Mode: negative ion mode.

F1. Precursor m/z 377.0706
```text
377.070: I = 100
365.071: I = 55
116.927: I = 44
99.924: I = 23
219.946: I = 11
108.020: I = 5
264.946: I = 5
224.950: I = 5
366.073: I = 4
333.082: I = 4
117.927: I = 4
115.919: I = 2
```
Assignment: Reads as inorganic or metal-containing ion. The spectrum may be mixed. Elutes at 743 s. Energy setting: 30.

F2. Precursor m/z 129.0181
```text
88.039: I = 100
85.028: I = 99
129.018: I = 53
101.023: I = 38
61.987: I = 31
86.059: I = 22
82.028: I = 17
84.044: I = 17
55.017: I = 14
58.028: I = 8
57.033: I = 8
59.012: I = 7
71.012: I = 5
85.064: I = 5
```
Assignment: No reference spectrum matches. No confident formula. Precursor loses CO to 101.023, CO2 to 85.028. Low-mass fragments fit 59.012 C2H3O2-, 57.033 C3H5O-, 55.017 C3H3O-. The spectrum may be mixed. Elutes at 743 s. Energy setting: 30.

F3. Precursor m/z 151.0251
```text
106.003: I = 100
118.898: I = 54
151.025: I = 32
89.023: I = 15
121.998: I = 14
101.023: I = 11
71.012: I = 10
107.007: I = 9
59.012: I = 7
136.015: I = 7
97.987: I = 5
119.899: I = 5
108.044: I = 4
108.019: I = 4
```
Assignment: Best ion formula, uncertain: C4H7O6-. Another ion of the same compound would help confirm this. The spectrum may be mixed. Elutes at 744 s. Energy setting: 30.

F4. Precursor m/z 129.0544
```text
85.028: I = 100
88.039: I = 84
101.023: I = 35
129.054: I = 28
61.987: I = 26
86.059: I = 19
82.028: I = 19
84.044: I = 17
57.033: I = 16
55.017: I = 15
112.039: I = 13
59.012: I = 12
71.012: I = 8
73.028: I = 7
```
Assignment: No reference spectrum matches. No confident formula. Precursor loses C2H4 to 101.023. Low-mass fragments fit 88.039 C3H6NO2-, 73.028 C3H5O2-, 71.012 C3H3O2-, 59.012 C2H3O2-, 57.033 C3H5O-, 55.017 C3H3O-. The spectrum may be mixed. Elutes at 744 s. Energy setting: 30.

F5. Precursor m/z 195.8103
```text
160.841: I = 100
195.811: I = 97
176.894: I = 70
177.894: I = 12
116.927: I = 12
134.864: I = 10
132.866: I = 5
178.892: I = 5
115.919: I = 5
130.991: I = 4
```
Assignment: Reads as inorganic or metal-containing ion. The spectrum may be mixed. Elutes at 744 s. Energy setting: 30.

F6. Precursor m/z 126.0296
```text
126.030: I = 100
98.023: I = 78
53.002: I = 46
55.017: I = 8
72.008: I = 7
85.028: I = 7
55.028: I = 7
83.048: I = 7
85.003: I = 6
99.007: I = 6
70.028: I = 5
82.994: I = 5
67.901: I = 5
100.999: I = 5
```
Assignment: Likely formula C4H5N3O2 ([M-H]-, ion C4H4N3O2-). The spectrum may be mixed. Elutes at 744 s. Energy setting: 30.

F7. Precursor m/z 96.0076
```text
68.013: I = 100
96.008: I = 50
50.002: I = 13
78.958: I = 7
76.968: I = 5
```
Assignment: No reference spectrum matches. No confident formula. Precursor loses CO to 68.013, CH2O2 to 50.002. Low-mass fragments fit 68.013 C3H2NO-. Elutes at 744 s. Energy setting: 30.

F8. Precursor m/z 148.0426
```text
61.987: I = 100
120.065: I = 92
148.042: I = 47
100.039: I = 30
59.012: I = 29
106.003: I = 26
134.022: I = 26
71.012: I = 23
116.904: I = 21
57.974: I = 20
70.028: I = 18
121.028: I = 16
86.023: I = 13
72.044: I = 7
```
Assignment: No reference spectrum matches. No confident formula. Precursor loses CH4S to 100.039. Low-mass fragments fit 86.023 C3H4NO2-, 72.044 C3H6NO-, 71.012 C3H3O2-, 70.028 C3H4NO-, 59.012 C2H3O2-. Elutes at 745 s. Energy setting: 30.

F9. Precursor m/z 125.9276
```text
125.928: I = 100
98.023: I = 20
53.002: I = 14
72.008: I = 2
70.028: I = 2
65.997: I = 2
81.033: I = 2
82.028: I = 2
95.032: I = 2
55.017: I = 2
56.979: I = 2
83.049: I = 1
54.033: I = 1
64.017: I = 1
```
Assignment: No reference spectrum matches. No confident formula. The spectrum may be mixed. Elutes at 745 s. Energy setting: 30.

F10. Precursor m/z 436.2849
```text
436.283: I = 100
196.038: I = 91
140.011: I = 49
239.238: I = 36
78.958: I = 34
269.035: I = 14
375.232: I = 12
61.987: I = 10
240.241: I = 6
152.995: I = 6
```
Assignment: Ion formula C21H43NO6P-; adduct and structure open. Class: Glycerophospholipids. Elutes at 745 s. Energy setting: 30.
Fragment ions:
m/z 436.283 C21H43NO6P- (precursor)
m/z 239.238 C16H31O-
m/z 152.995 C3H6O5P-
m/z 140.011 C2H7NO4P-
m/z 78.958 O3P-

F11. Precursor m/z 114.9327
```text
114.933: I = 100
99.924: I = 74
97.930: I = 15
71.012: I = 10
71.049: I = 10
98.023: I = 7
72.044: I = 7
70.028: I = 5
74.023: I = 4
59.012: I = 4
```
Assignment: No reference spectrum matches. No confident formula. The spectrum may be mixed. Elutes at 745 s. Energy setting: 30.

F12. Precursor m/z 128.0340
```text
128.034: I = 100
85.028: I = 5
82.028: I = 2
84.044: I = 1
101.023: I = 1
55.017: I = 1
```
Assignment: Best ion formula, uncertain: C5H6NO3-. This scan alone may not settle the call. Elutes at 746 s. Energy setting: 30.
Fragment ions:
m/z 128.034 C5H6NO3- (precursor)
m/z 101.023 C4H5O3- loss of HCN
m/z 85.028 C4H5O2- loss of HNCO
m/z 84.044 C4H6NO- loss of CO2
m/z 82.028 C4H4NO- loss of CH2O2
m/z 55.017 C3H3O- loss of C2H3NO2

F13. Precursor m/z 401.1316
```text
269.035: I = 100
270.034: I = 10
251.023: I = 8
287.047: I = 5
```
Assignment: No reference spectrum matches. Ranked ion formulas (unconfirmed): C15H21N4O9- (91% of fragment height). Elutes at 746 s. Energy setting: 30.

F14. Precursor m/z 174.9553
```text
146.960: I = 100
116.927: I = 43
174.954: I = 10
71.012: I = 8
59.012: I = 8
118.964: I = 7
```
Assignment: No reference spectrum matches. No confident formula. Precursor loses CO to 146.960. Elutes at 746 s. Energy setting: 30.

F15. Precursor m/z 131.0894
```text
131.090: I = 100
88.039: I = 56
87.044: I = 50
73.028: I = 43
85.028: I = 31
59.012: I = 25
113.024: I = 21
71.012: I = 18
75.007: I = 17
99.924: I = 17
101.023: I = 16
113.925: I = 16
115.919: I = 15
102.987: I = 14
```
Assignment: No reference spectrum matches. No confident formula. The spectrum may be mixed. Elutes at 747 s. Energy setting: 30.

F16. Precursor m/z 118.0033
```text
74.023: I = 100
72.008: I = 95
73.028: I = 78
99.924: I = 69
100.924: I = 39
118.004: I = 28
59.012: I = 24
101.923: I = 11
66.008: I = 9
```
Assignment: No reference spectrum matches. No confident formula. The spectrum may be mixed. Elutes at 747 s. Energy setting: 30.

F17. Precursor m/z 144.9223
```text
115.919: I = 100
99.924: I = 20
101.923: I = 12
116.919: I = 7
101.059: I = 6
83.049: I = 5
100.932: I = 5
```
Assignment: Reads as inorganic or metal-containing ion. Elutes at 748 s. Energy setting: 30.

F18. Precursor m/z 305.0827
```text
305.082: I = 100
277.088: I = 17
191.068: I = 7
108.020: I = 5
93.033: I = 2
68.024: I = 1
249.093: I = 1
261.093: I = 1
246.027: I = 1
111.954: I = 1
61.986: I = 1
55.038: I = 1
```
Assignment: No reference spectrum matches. Ranked ion formulas (unconfirmed): C10H18N4O3PS- (89% of fragment height). Precursor loses CO to 277.088. Elutes at 748 s. Energy setting: 30.

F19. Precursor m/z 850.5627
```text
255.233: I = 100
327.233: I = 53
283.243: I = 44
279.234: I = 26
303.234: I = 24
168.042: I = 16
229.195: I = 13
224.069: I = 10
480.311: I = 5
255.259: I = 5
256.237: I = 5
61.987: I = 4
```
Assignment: Probably PC 38:6, C46H80NO8P, as [M+HCOO]-. Elutes at 748 s. Energy setting: 30.
Fragment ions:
m/z 327.233 C22H31O2-
m/z 283.243 C21H31-
m/z 255.233 C16H31O2-
m/z 229.195 C17H25-

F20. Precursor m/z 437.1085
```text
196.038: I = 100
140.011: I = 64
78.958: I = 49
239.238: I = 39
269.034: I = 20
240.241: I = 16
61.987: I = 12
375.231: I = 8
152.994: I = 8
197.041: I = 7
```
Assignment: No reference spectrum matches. Ranked ion formulas (unconfirmed): C20H22ClN2O7- (68% of fragment height). Elutes at 749 s. Energy setting: 30.

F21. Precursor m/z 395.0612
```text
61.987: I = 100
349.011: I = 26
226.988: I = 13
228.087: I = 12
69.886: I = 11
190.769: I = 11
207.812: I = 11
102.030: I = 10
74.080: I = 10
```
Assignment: Reads as inorganic or metal-containing ion. This scan alone may not settle the call. Elutes at 749 s. Energy setting: 30.

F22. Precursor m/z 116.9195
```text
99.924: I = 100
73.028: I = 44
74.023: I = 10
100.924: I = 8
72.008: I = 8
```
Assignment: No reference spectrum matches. No confident formula. The spectrum may be mixed. Elutes at 749 s. Energy setting: 30.

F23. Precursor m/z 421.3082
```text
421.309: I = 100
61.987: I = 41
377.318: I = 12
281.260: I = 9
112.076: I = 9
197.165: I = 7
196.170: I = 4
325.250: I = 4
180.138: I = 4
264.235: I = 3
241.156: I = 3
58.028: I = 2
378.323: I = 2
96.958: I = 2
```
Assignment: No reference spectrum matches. Ranked ion formulas (unconfirmed): C24H41N2O4- (71% of fragment height). Precursor loses CO2 to 377.318. Elutes at 750 s. Energy setting: 30.

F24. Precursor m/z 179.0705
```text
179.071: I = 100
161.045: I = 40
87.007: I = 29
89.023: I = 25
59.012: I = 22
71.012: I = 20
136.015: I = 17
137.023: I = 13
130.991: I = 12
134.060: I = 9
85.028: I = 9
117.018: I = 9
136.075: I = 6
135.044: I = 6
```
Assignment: Likely formula C10H12O3 ([M-H]-, ion C10H11O3-). The spectrum may be mixed. Elutes at 750 s. Energy setting: 30.
Possible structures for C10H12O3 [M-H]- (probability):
Propylparaben, CCCOC(=O)c1ccc(O)cc1, p=0.36
Isopropylparaben, CC(C)OC(=O)c1ccc(O)cc1, p=0.19
other, p=0.45
Fragment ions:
m/z 179.071 C10H11O3- (precursor)
m/z 137.023 C7H5O3- loss of C3H6
m/z 135.044 C8H7O2- loss of C2H4O
m/z 89.023 C3H5O3- loss of C7H6
m/z 87.007 C3H3O3- loss of C7H8
m/z 85.028 C4H5O2- loss of C6H6O
m/z 71.012 C3H3O2-
m/z 59.012 C2H3O2-

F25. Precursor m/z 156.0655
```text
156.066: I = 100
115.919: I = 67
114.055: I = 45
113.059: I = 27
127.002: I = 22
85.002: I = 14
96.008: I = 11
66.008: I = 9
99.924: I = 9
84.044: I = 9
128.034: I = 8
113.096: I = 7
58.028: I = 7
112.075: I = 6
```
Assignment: Best ion formula, uncertain: C7H10NO3-. Elutes at 750 s. Energy setting: 30.

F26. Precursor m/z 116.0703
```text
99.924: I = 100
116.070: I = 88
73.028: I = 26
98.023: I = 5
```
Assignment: Ion formula C5H10NO2-; adduct and structure open. The spectrum may be mixed. Elutes at 751 s. Energy setting: 30.

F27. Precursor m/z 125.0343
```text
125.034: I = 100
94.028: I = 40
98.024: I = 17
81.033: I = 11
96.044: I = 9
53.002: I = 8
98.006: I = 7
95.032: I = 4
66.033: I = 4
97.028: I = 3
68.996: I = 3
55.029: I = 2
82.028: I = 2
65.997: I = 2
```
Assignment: Likely formula C5H6N2O2 ([M-H]-, ion C5H5N2O2-). Elutes at 751 s. Energy setting: 30.

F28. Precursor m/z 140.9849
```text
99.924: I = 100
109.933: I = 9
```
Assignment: Reads as inorganic or metal-containing ion. Elutes at 752 s. Energy setting: 30.

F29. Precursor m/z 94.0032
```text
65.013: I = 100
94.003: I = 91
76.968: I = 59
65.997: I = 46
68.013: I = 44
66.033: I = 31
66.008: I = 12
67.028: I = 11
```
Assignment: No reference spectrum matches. No confident formula. Precursor loses CO to 66.008. Elutes at 752 s. Energy setting: 30.

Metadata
Sample origin: Mus musculus
MS platform: Thermo Q Exactive Orbitrap
Method: negative mode
Time: day 21 after surgery
Material: kidney
Treatment: sham surgery
Strain: C57BL/6
Sample: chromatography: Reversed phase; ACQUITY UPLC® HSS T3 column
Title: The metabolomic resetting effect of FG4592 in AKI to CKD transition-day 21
